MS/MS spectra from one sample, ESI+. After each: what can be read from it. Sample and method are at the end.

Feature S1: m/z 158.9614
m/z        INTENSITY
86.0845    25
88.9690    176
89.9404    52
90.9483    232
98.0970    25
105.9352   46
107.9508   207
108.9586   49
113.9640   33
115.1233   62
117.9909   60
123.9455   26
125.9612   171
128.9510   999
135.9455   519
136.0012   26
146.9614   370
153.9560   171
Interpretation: Reads as inorganic or metal-containing ion. Estimated probability 0.80. Retention 0.5 min.

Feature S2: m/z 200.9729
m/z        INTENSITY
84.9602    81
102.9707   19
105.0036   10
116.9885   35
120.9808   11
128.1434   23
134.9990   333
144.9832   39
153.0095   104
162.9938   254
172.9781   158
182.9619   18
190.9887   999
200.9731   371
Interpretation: Reads as calcium adduct ion (CaC8H3NO3+). Estimated probability 0.93. Retention 0.5 min.

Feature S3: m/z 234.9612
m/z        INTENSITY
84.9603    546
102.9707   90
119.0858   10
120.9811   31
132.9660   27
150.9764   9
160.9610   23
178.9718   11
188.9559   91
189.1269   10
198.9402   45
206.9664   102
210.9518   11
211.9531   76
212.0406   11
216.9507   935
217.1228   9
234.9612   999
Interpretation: Reads as inorganic or metal-containing ion. Estimated probability 0.80. Retention 0.5 min.

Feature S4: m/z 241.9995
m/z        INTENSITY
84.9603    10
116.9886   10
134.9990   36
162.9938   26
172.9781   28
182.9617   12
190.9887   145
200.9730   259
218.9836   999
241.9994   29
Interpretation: Reads as inorganic or metal-containing ion. Estimated probability 0.80. Retention 0.5 min.

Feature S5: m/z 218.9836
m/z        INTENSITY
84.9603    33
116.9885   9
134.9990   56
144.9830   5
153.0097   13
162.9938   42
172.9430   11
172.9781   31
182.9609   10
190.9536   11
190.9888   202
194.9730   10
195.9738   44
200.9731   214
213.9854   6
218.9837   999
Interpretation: Reads as inorganic or metal-containing ion. Estimated probability 0.80. Retention 0.5 min.

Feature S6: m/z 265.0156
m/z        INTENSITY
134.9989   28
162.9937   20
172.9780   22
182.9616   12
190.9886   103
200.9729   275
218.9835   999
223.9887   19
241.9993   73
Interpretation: Reads as metal adduct ion. Estimated probability 0.66. Retention 0.5 min.

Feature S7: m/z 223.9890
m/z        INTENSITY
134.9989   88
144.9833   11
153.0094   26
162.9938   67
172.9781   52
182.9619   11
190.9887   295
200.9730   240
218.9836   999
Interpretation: Reads as metal adduct ion. Estimated probability 0.58. Retention 0.6 min.

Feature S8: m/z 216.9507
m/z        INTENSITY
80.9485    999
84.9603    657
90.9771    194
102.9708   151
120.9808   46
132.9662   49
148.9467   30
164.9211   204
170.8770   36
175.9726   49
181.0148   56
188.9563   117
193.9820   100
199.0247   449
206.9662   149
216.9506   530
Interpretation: Reads as inorganic or metal-containing ion. Estimated probability 0.80. Retention 0.6 min.

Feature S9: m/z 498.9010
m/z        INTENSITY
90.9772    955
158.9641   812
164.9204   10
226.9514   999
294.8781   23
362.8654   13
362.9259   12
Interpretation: Reads as salt cluster ion (C7H3O10F6Na6+). Estimated probability 0.96. Retention 0.6 min.

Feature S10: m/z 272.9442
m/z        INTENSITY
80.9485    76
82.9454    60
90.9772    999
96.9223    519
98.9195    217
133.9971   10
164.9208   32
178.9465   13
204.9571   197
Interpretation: Reads as inorganic or metal-containing ion. Estimated probability 0.80. Retention 0.6 min.

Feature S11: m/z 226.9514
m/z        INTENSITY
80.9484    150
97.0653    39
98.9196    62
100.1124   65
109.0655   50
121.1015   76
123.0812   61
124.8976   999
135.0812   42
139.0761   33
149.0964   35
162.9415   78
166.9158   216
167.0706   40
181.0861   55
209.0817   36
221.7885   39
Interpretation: Reads as inorganic or metal-containing ion. Estimated probability 0.80. Retention 0.6 min.

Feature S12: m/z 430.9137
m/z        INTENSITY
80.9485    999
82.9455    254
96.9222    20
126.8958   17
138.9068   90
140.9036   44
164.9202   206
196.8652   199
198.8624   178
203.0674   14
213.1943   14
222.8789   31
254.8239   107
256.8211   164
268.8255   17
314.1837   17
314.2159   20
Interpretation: Reads as inorganic or metal-containing ion. Estimated probability 0.80. Retention 0.6 min.

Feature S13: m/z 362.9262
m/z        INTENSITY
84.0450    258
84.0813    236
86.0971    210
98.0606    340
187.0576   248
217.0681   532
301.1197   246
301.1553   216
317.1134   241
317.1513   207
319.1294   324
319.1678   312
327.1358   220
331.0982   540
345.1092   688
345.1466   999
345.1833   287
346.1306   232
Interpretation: Reads as inorganic or metal-containing ion. This scan alone may not settle the call. Estimated probability 0.78. Retention 0.6 min.

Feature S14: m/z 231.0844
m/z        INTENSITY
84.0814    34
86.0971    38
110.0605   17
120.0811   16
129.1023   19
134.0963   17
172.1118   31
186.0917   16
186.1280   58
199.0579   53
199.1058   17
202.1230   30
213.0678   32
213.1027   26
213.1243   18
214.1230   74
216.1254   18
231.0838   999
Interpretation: Mass differences fit CH4O to 199.0579. Fragments with one fitting formula: 110.0605 C6H8NO+, 84.0814 C5H10N+. Commonly read as 84.0814 (lysine or pipecolate immonium), though other structures fit. Formula: undetermined. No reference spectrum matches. Retention 0.6 min.

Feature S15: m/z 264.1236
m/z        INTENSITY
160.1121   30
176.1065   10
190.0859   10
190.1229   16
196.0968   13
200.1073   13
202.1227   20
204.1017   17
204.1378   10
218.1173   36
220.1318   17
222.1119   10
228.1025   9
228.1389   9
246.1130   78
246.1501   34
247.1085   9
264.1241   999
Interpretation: Ion C14H18NO4+, likely [M+H]+ of C14H17NO4; structure open. Estimated probability 0.70. Retention 0.6 min.
Annotated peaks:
- 264.1241: C14H18NO4+ precursor
- 246.1130: C14H16NO3+ loss of H2O
- 228.1025: C14H14NO2+ loss of 2 H2O
- 218.1173: C13H16NO2+ loss of CH2O2
- 204.1017: C12H14NO2+ loss of C2H4O2
- 202.1227: C13H16NO+ loss of CH2O3
- 200.1073: C13H14NO+ loss of CH2O2 + H2O
- 196.0968: C10H14NO3+ loss of C4H4O
- 190.1229: C12H16NO+ loss of C2H2O3
- 190.0859: C11H12NO2+ loss of C3H6O2
- 160.1121: C11H14N+ loss of C3H4O4

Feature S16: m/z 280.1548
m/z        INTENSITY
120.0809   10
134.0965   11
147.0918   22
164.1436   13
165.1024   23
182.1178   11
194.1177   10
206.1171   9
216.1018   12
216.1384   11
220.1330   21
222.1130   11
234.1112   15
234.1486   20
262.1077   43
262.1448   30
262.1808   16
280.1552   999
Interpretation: Ion formula probably C15H22NO4+. This scan alone may not settle the call. Estimated probability 0.89. Retention 0.6 min.
Annotated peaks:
- 280.1552: C15H22NO4+ precursor
- 262.1448: C15H20NO3+ loss of H2O
- 234.1486: C14H20NO2+ loss of CH2O2
- 222.1130: C12H16NO3+ loss of C3H6O
- 220.1330: C13H18NO2+ loss of C2H4O2
- 216.1384: C14H18NO+ loss of CH2O2 + H2O
- 216.1018: C13H14NO2+ loss of C2H8O2
- 194.1177: C11H16NO2+ loss of C4H6O2
- 182.1178: C10H16NO2+ loss of C5H6O2
- 164.1436: C11H18N+ loss of C4H4O4
- 134.0965: C9H12N+ loss of C6H10O4
- 120.0809: C8H10N+ loss of C7H12O4

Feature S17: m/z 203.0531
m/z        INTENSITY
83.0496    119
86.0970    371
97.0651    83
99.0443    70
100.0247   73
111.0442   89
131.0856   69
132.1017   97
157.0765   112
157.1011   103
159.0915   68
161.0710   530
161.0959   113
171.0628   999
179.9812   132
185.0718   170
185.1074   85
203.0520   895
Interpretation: Fragments with one fitting formula: 157.0765 C10H9N2+, 131.0856 C10H11+. Formula: undetermined. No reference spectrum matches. Retention 0.6 min.

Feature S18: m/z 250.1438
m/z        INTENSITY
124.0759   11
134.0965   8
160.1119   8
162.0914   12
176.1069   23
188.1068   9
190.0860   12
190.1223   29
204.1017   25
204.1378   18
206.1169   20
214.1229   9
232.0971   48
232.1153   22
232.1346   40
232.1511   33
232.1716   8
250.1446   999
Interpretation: The ion is C14H20NO3+. Estimated probability 1.00. Retention 0.6 min.
Annotated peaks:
- 250.1446: C14H20NO3+ precursor
- 232.1346: C14H18NO2+ loss of H2O
- 214.1229: C14H16NO+ loss of 2 H2O
- 204.1017: C12H14NO2+ loss of C2H6O
- 190.1223: C12H16NO+ loss of C2H4O2
- 190.0860: C11H12NO2+ loss of C3H8O
- 188.1068: C12H14NO+ loss of C2H6O2
- 176.1069: C11H14NO+ loss of C3H6O2
- 162.0914: C10H12NO+ loss of C4H8O2
- 160.1119: C11H14N+ loss of C3H6O3
- 134.0965: C9H12N+ loss of C5H8O3
- 124.0759: C7H10NO+ loss of C7H10O2

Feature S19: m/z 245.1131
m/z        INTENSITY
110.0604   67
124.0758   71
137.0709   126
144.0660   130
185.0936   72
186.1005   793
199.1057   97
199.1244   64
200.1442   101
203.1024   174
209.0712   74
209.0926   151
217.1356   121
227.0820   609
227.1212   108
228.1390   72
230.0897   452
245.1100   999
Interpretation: Ion C10H17N2O5+, likely [M+H]+ of C10H16N2O5; structure open. Estimated probability 0.84. Retention 0.7 min.
Annotated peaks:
- 230.0897: C9H14N2O5+•
- 209.0926: C10H13N2O3+ loss of 2 H2O
- 203.1024: C8H15N2O4+ loss of C2H2O
- 185.0936: C8H13N2O3+ loss of C2H4O2
- 144.0660: C6H10NO3+ loss of C4H7NO2
- 137.0709: C7H9N2O+ loss of C3H8O4
- 124.0758: C7H10NO+ loss of C3H7NO4
- 110.0604: C6H8NO+ loss of C4H9NO4
Structure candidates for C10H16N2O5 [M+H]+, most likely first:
- palythine, COC1C(=N)CC(O)(CO)CC1=NCC(=O)O 0.40
- not listed 0.60

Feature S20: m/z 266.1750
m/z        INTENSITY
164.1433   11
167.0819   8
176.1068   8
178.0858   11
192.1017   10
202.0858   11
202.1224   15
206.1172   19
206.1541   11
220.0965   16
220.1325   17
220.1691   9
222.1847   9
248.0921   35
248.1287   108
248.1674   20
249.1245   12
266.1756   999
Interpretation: Ion formula probably C15H24NO3+. Retention 0.7 min.

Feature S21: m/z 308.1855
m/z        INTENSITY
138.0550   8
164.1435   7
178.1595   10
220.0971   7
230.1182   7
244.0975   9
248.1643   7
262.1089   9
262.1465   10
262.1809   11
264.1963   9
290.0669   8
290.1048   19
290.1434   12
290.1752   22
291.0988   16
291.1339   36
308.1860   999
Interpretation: The ion is C17H26NO4+. This scan alone may not settle the call. Estimated probability 0.92. Retention 0.7 min.
Annotated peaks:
- 308.1860: C17H26NO4+ precursor
- 290.1752: C17H24NO3+ loss of H2O
- 264.1963: C16H26NO2+ loss of CO2
- 262.1809: C16H24NO2+ loss of CH2O2
- 248.1643: C15H22NO2+ loss of C2H4O2
- 230.1182: C14H16NO2+ loss of C3H10O2
- 220.0971: C12H14NO3+ loss of C5H12O
- 178.1595: C12H20N+ loss of C5H6O4
- 164.1435: C11H18N+ loss of C6H8O4
- 138.0550: C7H8NO2+ loss of C10H18O2

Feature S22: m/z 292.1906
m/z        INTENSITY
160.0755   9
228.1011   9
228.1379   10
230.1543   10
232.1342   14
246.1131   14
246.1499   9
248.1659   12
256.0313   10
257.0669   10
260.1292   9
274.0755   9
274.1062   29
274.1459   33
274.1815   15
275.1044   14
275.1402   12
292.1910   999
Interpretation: Ion C17H26NO3+, likely [M+H]+ of C17H25NO3; structure open. Retention 0.7 min.

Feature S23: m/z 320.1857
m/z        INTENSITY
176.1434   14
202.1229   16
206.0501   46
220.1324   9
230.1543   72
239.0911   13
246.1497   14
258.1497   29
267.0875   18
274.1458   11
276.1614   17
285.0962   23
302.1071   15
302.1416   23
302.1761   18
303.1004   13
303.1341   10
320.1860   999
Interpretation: Ion formula probably C18H26NO4+. This scan alone may not settle the call. Retention 0.7 min.

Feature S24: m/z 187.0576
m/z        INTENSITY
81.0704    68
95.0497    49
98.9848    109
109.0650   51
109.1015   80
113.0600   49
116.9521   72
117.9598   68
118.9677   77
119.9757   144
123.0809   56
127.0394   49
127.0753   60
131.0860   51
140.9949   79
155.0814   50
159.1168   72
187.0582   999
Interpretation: Ion formula probably C6H12NaO5+. This scan alone may not settle the call. Retention 0.8 min.

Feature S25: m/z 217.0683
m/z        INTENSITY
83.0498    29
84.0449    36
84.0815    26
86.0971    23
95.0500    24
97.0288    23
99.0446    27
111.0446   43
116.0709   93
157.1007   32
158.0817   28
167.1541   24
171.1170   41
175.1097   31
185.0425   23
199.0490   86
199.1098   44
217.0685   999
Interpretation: Mass differences fit CH4O to 185.0425. Fragments with one fitting formula: 84.0449 C4H6NO+. Commonly read as 84.0449 (glutamate or glutamine fragment), though other structures fit. Formula: undetermined. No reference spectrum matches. Retention 0.8 min.

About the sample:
Source given for the study: environmental samples
Acquired on: Q Exactive
Preparation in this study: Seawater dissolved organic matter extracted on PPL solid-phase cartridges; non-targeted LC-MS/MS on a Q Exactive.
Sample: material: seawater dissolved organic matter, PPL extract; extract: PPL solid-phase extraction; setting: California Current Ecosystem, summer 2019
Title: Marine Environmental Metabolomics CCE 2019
